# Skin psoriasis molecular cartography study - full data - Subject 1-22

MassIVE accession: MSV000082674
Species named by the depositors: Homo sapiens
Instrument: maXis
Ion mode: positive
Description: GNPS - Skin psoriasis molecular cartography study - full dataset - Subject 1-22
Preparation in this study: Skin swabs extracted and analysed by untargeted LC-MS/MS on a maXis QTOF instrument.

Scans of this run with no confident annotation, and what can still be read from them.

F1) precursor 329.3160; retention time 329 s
268.2634 ... 999 "C17H34NO+"
269.2668 ... 197
277.2153 ... 90
295.2258 ... 71
329.3162 ... 526 "C19H41N2O2+ (precursor)"
What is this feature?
Ion C19H41N2O2+, likely [M+H]+ of C19H40N2O2; structure open. This scan alone may not settle the call.
Chance of each structure for C19H40N2O2 [M+H]+: 38% N,N-dimethyl-3-(tetradecanoylamino)propan-1-amine oxide, CCCCCCCCCCCCCC(=O)NCCC[N+](C)(C)[O-]; 62% other

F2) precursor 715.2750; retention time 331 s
137.0595 ... 122 "C8H9O2+ (*Cc1ccc(O)c(OC)c1)"
145.0289 ... 75 "C9H5O2+"
177.0546 ... 999 "C10H9O3+ feruloyl acylium"
178.0583 ... 92
189.0908 ... 80 "C12H13O2+"
203.1069 ... 68 "C13H15O2+"
247.0609 ... 78 "C13H11O5+"
327.1600 ... 144 "C20H23O4+"
521.2192 ... 54 "C30H33O8+"
Annotation?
Likely COc1cc(C=CC(=O)OCC(Cc2ccc(O)c(OC)c2)C(COC(=O)C=Cc2ccc(O)c(OC)c2)Cc2ccc(O)c(OC)c2)ccc1O (C40H42O12, [M+H]+). Likely class: Dibenzylbutane lignans.
Chance of each structure for C40H42O12 [M+H]+: 73% COc1cc(C=CC(=O)OCC(Cc2ccc(O)c(OC)c2)C(COC(=O)C=Cc2ccc(O)c(OC)c2)Cc2ccc(O)c(OC)c2)ccc1O; 4% COc1ccc(C=CC(=O)OCC(Cc2ccc(O)c(OC)c2)C(COC(=O)C=Cc2ccc(O)c(OC)c2)Cc2ccc(O)c(OC)c2)cc1O; 23% other

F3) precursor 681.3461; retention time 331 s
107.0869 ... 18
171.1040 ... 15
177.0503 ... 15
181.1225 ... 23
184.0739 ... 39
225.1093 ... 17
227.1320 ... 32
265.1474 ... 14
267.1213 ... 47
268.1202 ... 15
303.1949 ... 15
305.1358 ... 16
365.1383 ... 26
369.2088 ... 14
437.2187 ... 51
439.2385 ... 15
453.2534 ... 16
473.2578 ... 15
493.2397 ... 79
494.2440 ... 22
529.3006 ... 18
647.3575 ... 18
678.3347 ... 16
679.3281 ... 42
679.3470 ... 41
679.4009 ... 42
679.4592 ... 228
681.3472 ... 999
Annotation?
Best ion formula, uncertain: C33H54NaO13+. Another ion of the same compound would help confirm this.

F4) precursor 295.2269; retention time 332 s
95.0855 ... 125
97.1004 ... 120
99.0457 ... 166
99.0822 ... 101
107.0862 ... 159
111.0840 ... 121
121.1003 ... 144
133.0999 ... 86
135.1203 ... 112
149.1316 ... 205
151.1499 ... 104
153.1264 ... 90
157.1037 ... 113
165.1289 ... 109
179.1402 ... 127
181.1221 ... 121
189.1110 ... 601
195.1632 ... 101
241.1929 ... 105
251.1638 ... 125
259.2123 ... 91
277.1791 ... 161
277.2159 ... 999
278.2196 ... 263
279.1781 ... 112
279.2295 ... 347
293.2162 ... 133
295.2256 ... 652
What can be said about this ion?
Composition C18H31O3+; not identified further.

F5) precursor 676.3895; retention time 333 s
171.0990 ... 407
184.0738 ... 221 "C9H12O4+•"
189.1131 ... 244 "C9H17O4+"
227.1281 ... 999 "C12H19O4+"
228.1315 ... 328
245.1365 ... 407 "C12H21O5+"
335.2155 ... 305
337.1057 ... 614 "C20H17O5+"
363.2166 ... 253 "C21H31O5+"
365.1339 ... 705
365.2308 ... 301 "C21H33O5+"
397.2250 ... 221
415.2318 ... 362 "C21H35O8+"
433.2657 ... 211
453.2514 ... 417 "C24H37O8+"
471.2614 ... 216 "C24H39O9+"
623.3454 ... 541 "C33H51O11+"
624.3503 ... 241
639.3651 ... 277 "C33H53NO11+•"
641.3539 ... 565 "C33H53O12+"
642.3528 ... 226 "C32H52NO12+"
642.3918 ... 279
657.3932 ... 213
659.3776 ... 282
673.3959 ... 471
674.4026 ... 432
674.4966 ... 338
676.3883 ... 952 "C33H58NO13+ (precursor)"
Which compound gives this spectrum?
Composition C33H58NO13+; not identified further. This scan alone may not settle the call.

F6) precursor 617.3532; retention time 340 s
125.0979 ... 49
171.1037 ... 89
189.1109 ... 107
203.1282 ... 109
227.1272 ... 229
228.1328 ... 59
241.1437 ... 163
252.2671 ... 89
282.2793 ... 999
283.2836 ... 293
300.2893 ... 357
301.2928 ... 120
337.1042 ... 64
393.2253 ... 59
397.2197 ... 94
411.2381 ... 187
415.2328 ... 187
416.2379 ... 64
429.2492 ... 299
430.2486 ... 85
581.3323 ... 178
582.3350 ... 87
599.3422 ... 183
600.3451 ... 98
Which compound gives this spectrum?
Composition C31H53O12+; not identified further. This scan alone may not settle the call. Much of the strong signal is not assigned to this ion.

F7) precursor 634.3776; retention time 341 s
105.0339 ... 81 "C7H5O+"
125.0963 ... 75 "C8H13O+"
149.0594 ... 734 "C9H9O2+"
150.0646 ... 119
189.1162 ... 97
209.1503 ... 87
227.1279 ... 244 "C12H19O4+"
241.1426 ... 151 "C13H21O4+"
253.1453 ... 104 "C17H19NO+•"
281.2499 ... 90
315.1237 ... 94 "C18H19O5+"
317.1675 ... 94
319.1893 ... 95 "C19H27O4+"
319.2238 ... 127
323.1911 ... 75
337.1052 ... 999 "C20H17O5+"
338.1050 ... 144
397.2196 ... 95 "C21H33O7+"
411.2385 ... 180 "C22H35O7+"
415.2348 ... 207 "C21H35O8+"
429.2494 ... 226 "C22H37O8+"
430.2554 ... 89
431.2578 ... 85
599.3395 ... 378 "C31H51O11+"
600.3515 ... 115 "C31H52O11+•"
617.3563 ... 83 "C31H53O12+"
631.4187 ... 93
632.3580 ... 83
Annotation?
Best ion formula, uncertain: C31H56NO12+.

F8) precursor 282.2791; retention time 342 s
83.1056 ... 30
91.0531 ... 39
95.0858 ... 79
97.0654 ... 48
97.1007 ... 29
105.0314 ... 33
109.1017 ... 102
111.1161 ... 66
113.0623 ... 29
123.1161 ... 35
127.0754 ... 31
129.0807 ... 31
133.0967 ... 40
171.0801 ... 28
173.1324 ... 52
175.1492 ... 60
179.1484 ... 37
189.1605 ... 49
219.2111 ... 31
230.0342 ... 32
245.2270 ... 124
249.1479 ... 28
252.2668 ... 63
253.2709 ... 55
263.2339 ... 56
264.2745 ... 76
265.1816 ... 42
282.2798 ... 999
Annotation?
Best ion formula, uncertain: C18H36NO+.

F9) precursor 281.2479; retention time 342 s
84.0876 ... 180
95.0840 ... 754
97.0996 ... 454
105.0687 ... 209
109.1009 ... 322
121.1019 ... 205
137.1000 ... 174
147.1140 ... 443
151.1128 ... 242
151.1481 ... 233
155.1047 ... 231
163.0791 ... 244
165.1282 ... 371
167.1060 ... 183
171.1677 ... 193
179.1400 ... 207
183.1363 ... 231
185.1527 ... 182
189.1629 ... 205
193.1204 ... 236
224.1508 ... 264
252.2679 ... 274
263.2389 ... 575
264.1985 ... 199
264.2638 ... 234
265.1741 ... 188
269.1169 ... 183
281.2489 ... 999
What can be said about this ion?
Composition C18H33O2+; not identified further. This scan alone may not settle the call.

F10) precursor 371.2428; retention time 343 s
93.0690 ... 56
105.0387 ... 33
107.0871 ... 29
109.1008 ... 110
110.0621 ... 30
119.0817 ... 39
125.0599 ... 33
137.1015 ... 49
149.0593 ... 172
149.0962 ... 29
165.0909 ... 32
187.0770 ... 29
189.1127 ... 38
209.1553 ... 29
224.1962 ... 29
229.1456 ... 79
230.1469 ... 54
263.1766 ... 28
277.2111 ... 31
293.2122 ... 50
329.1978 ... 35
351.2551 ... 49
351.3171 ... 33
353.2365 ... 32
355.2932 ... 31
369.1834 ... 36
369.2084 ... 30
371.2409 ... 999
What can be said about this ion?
Best ion formula, uncertain: C20H35O6+. Another ion of the same compound would help confirm this.

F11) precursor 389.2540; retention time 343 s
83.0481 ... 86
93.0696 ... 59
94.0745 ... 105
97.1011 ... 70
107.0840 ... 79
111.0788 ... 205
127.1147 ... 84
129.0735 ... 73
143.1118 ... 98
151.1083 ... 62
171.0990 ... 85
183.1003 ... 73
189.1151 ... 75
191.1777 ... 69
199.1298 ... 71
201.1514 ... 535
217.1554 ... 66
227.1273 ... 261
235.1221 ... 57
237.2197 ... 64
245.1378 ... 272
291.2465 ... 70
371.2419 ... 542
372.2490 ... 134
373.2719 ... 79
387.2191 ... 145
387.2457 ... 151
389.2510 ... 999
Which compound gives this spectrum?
Composition C20H37O7+; not identified further. This scan alone may not settle the call.

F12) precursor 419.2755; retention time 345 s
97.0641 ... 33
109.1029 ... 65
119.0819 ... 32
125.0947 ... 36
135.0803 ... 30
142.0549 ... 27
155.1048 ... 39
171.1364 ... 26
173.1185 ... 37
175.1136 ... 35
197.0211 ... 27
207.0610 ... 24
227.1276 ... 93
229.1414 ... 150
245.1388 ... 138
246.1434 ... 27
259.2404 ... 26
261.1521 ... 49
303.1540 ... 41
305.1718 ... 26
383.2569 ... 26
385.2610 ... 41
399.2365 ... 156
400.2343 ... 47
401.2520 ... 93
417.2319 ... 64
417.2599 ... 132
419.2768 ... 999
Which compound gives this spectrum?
Unassigned.

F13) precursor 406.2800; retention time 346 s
97.1007 ... 76 "C7H13+"
125.0951 ... 190 "C8H13O+"
127.1119 ... 81 "C8H15O+"
133.0938 ... 49
143.0720 ... 47
143.1060 ... 56 "C8H15O2+"
152.1107 ... 47
164.0882 ... 49
171.1015 ... 160 "C9H15O3+"
189.1094 ... 76
193.1196 ... 80
201.1473 ... 590 "C11H21O3+"
202.1533 ... 61
209.1340 ... 48
212.0830 ... 50
227.1274 ... 602
228.1306 ... 101
245.1389 ... 477 "C12H21O5+"
246.1406 ... 77
249.1470 ... 65
343.2313 ... 51
358.1525 ... 46
360.2150 ... 49
371.2416 ... 999 "C20H35O6+"
372.2431 ... 370
373.2444 ... 65
389.2752 ... 59
404.2444 ... 117
What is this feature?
Best ion formula, uncertain: C20H40NO7+.

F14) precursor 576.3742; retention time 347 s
171.0995 ... 181
189.1127 ... 303 "C9H17O4+"
193.1226 ... 173 "C12H17O2+"
213.1098 ... 113
227.1262 ... 795 "C12H19O4+"
229.1435 ... 264 "C12H21O4+"
245.1395 ... 387 "C12H21O5+"
261.1047 ... 129
265.1422 ... 111 "C15H21O4+"
277.1832 ... 149 "C20H23N+•"
295.2222 ... 120
337.1041 ... 369
363.2098 ... 125
369.2222 ... 468
370.2263 ... 162
371.2425 ... 331 "C20H35O6+"
387.2405 ... 306
399.2369 ... 524 "C21H35O7+"
539.3591 ... 166
541.3367 ... 999 "C29H49O9+"
542.3398 ... 358
555.3513 ... 110
557.3575 ... 195 "C29H51NO9+•"
559.3849 ... 107
561.3699 ... 112
573.3336 ... 279
574.3367 ... 113
574.3864 ... 146
What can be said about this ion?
Best ion formula, uncertain: C29H54NO10+.

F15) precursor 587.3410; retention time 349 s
109.1007 ... 165 "C8H13+"
125.0947 ... 214
171.1016 ... 161 "C9H15O3+"
189.1126 ... 500 "C9H17O4+"
190.1154 ... 99
227.1274 ... 852 "C12H19O4+"
228.1288 ... 70
229.1418 ... 107 "C12H21O4+"
291.2000 ... 66
369.2246 ... 83 "C20H33O6+"
381.2275 ... 168 "C21H33O6+"
397.2212 ... 420 "C21H33O7+"
398.2242 ... 68
399.2384 ... 999 "C21H35O7+"
400.2403 ... 186
401.2478 ... 83
415.2307 ... 483 "C21H35O8+"
416.2341 ... 102
535.3249 ... 77
551.3184 ... 276 "C30H47O9+"
552.3256 ... 117 "C30H48O9+•"
553.3470 ... 76
555.3501 ... 150
569.3326 ... 817 "C30H49O10+"
570.3340 ... 212
571.3348 ... 69
585.3363 ... 143
585.3817 ... 123
What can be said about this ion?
Best ion formula, uncertain: C30H51O11+.

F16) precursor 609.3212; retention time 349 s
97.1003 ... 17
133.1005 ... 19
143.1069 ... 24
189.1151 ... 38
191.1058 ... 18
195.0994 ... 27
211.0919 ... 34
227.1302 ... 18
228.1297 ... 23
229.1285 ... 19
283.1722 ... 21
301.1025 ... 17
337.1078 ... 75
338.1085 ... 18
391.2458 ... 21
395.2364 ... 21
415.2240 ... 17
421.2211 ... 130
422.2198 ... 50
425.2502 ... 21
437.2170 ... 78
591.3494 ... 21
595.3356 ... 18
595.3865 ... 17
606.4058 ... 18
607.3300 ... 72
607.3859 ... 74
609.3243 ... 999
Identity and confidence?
Best ion formula, uncertain: C30H50NaO11+. Another ion of the same compound would help confirm this.

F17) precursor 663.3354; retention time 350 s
125.0946 ... 12 "C6H14NaO+"
155.1078 ... 10
157.1025 ... 14
167.1060 ... 10 "C10H15O2+"
173.1303 ... 10
189.1128 ... 14 "C9H17O4+"
211.0966 ... 21 "C11H15O4+"
227.1281 ... 37 "C12H19O4+"
249.1107 ... 61
283.1677 ... 10
337.1042 ... 17
349.2036 ... 10
437.2159 ... 26
439.2755 ... 12
453.2437 ... 10 "C22H38NaO8+"
455.2451 ... 10 "C20H39O11+"
467.3195 ... 11 "C23H47O9+"
475.2298 ... 90
476.2278 ... 15 "C22H36O11+•"
625.3408 ... 13
625.4135 ... 10
643.3581 ... 10
643.4161 ... 20
644.3942 ... 11
644.4304 ... 10
660.3841 ... 22
661.3920 ... 63
663.3347 ... 999 "C33H52NaO12+ (precursor)"
What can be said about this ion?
Ion C33H52NaO12+, likely [M+Na]+ of C33H52O12; structure open. Another ion of the same compound would help confirm this.

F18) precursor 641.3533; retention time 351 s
125.0974 ... 73
135.1172 ... 53 "C10H15+"
163.1106 ... 134 "C11H15O+"
171.0995 ... 66
189.1134 ... 205 "C9H17O4+"
203.1037 ... 50
209.1168 ... 56 "C12H17O3+"
213.1069 ... 69
227.1270 ... 999 "C12H19O4+"
228.1323 ... 104
245.1410 ... 67
323.1889 ... 53
397.2256 ... 491
398.2200 ... 103
399.2369 ... 90 "C21H35O7+"
415.2320 ... 357 "C21H35O8+"
417.2226 ... 68
435.2452 ... 50
453.2492 ... 661 "C24H37O8+"
454.2531 ... 204
623.3446 ... 456 "C33H51O11+"
624.3453 ... 272 "C33H52O11+•"
625.3735 ... 109
627.3887 ... 62
638.3567 ... 58
638.3923 ... 87
639.3455 ... 170
639.3670 ... 164
Annotation?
Best ion formula, uncertain: C33H53O12+. Another ion of the same compound would help confirm this.

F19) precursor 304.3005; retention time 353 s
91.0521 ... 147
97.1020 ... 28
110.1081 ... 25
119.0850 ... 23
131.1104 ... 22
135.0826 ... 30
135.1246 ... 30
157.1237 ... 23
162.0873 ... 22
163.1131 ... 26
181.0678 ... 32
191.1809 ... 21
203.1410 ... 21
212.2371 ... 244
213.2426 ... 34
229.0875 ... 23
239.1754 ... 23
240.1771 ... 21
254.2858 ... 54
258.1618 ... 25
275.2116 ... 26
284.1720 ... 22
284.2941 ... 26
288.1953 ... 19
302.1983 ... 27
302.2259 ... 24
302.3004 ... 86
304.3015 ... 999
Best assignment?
Composition C21H38N+; not identified further.
